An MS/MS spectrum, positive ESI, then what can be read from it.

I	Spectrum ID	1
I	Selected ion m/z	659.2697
657.350/0.021;
656.359/0.031;
344.106/0.117;
343.102/0.427 C15H19O9+;
335.184/0.022;
325.092/0.034;
317.178/0.049;
299.164/0.029;
282.157/0.032;
281.153/0.141 C19H21O2+;
199.057/0.074;
187.110/0.043 C13H15O+;
182.052/0.090;
181.048/1.000 C9H9O4+;
177.109/0.030;
166.090/0.021;
155.070/0.021;
133.083/0.044;
107.045/0.069;
89.053/0.023;
87.040/0.023
Interpretation: Likely formula C34H42O13 ([M+H]+, ion C34H43O13+). This scan alone may not settle the call. Observed at 3.0 min.
Possible structures for C34H42O13 [M+H]+ (probability): COc1cc(C(=O)OCC2OC(OC(CCc3ccc(O)cc3)CC(O)CCc3ccc(O)cc3)C(O)C(O)C2O)cc(OC)c1O (in silico), p=0.14 | none of these, p=0.86

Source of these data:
Species: Homo sapiens
MS platform: maXis
Material: skin
Clinical group: healthy
Dataset: DrugMetabolism
